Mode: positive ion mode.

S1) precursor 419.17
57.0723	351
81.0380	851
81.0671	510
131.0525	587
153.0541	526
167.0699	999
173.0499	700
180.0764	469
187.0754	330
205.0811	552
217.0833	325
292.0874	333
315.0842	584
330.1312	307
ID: Not annotated.

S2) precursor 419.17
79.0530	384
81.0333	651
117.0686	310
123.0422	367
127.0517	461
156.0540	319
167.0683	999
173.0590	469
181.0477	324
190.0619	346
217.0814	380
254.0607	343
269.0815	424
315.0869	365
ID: Low-mass fragments fit 81.0333 C5H5O+.

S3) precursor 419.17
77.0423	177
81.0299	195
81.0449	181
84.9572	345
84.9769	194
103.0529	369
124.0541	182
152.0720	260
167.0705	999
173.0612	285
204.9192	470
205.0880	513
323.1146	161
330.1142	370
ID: Low-mass fragments fit 167.0705 C9H11O3+, 81.0449 C4H5N2+.

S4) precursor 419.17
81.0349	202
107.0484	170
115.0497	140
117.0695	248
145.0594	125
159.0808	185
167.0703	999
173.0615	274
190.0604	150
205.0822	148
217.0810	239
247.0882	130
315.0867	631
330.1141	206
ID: Low-mass fragments fit 167.0703 C9H11O3+, 117.0695 C9H9+.

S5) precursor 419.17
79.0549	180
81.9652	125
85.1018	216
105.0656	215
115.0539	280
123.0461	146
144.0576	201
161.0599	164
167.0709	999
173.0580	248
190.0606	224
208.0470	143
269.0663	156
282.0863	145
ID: Low-mass fragments fit 115.0539 C9H7+, 105.0656 C3H9N2O2+.

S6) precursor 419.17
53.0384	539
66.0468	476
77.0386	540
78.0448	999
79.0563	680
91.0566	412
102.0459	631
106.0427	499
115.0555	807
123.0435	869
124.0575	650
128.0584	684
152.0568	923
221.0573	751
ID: Low-mass fragments fit 77.0386 C6H5+, 53.0384 C4H5+.

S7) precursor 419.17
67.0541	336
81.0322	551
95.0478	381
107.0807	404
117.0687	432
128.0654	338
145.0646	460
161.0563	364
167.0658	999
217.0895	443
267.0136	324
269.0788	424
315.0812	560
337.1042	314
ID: Low-mass fragments fit 145.0646 C10H9O+, 67.0541 C5H7+.

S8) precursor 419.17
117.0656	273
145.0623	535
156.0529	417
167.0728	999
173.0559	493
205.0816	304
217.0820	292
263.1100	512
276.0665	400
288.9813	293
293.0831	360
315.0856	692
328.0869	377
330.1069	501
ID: Low-mass fragments fit 173.0559 C6H9N2O4+, 117.0656 C4H9N2O2+.

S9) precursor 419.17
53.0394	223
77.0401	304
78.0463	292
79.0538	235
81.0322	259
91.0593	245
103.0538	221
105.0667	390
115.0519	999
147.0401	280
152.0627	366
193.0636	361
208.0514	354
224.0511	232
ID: Low-mass fragments fit 103.0538 C8H7+, 79.0538 C6H7+.

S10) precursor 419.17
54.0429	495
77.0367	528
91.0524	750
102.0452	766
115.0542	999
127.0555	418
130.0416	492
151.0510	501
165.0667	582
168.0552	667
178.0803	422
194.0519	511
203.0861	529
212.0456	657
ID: Low-mass fragments fit 168.0552 C10H6N3+, 115.0542 C9H7+.

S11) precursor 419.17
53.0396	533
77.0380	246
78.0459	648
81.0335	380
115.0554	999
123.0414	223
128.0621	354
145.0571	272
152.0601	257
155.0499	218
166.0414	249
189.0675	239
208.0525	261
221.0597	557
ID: Low-mass fragments fit 81.0335 C5H5O+.

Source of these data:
Organism: Ginkgo biloba
Mass spectrometer: 6520B Q-TOF LC/MS
Study design: A spectral library of purified compounds isolated from Ginkgo biloba leaf, each run being one pure compound measured by MS/MS. There is no experimental comparison between conditions.
Run details: run type: standard; material: syringaresinol
Project: MS/MS spectra of 48 purified compounds from Ginkgo Biloba
Repository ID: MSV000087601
